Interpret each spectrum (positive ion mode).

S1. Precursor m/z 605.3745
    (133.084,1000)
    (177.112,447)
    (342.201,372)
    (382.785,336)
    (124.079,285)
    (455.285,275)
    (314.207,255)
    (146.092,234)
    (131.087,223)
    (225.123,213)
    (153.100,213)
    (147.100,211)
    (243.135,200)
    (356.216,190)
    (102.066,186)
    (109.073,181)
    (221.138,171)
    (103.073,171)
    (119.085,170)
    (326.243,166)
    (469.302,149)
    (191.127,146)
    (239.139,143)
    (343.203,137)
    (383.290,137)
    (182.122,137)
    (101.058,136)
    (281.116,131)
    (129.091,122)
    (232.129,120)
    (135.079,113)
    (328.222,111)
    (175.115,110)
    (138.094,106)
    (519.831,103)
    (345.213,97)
Ion formula probably C27H57O14+. Elutes at 8.8 min.
Assigned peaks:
m/z 455.285 C21H43O10+ loss of C6H14O4
m/z 281.116 C18H17O3+
m/z 243.135 C16H19O2+
m/z 239.139 C17H19O+
m/z 225.123 C16H17O+
m/z 221.138 C10H21O5+
m/z 191.127 C9H19O4+
m/z 177.112 C8H17O4+
m/z 147.100 C7H15O3+
m/z 135.079 C9H11O+
m/z 133.084 C6H13O3+
m/z 119.085 C9H11+
m/z 103.073 C5H11O2+
m/z 101.058 C5H9O2+
Ranked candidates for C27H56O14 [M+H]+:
COCCOCCOCCOCCOCCOCCOCCOCCOCCOCCOCCOCCOCCO (0.39)
none of these (0.61)

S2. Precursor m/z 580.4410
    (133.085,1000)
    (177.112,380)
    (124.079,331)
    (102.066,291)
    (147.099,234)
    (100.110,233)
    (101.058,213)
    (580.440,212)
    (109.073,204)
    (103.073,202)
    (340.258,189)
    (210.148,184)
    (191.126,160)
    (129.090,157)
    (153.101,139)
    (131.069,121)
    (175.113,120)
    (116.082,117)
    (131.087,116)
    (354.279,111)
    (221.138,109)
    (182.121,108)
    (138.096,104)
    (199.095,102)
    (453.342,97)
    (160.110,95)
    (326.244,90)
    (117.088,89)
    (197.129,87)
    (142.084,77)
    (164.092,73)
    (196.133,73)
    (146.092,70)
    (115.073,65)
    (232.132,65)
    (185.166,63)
By mass alone: 100.110 C6H14N+. Elutes at 9.2 min.

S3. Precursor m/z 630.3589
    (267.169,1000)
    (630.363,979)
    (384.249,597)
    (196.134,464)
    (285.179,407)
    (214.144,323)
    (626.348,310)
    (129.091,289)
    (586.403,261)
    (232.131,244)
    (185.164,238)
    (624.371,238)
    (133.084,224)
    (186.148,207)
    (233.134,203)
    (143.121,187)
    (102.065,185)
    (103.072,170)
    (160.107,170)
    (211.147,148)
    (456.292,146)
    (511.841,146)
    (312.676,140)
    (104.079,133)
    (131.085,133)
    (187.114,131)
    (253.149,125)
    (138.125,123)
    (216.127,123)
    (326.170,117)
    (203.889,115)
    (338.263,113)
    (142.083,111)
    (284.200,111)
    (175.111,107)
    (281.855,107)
By mass alone: 104.079 C3H10N3O+. Elutes at 10.0 min.

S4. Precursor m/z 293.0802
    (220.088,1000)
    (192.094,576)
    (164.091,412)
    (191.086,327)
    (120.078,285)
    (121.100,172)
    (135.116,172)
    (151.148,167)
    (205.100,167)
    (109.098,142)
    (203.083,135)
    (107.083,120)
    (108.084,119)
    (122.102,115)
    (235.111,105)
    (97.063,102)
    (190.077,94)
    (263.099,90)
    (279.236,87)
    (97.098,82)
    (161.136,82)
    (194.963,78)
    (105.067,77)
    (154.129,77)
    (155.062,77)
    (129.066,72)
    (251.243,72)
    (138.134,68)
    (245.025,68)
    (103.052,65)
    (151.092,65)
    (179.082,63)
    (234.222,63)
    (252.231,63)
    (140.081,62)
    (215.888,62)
By mass alone: 135.116 C10H15+. Elutes at 10.3 min.

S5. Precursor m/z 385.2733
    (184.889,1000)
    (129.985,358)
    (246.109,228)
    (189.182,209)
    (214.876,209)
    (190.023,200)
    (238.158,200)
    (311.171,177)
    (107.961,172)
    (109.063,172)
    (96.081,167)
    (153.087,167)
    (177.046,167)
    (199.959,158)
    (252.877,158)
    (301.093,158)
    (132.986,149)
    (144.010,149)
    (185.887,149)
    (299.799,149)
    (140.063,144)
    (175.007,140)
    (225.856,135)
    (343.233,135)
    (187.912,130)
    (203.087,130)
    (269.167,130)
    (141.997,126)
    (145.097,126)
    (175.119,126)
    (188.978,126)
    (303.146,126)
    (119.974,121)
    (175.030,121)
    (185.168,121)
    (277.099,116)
By mass alone: 96.081 C6H10N+. Elutes at 12.7 min.

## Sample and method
Organism or sample type: Xenorhabdus
Mass spectrometer: impact
Preparation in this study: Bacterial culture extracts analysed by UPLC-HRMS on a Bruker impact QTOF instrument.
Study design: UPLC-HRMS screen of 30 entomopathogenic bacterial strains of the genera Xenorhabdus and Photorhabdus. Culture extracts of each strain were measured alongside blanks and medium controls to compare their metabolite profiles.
Study: Xenorhabdus Photorhabdus GoetheUni
Keywords: Xenorhabdus, Photorhabus
Accession: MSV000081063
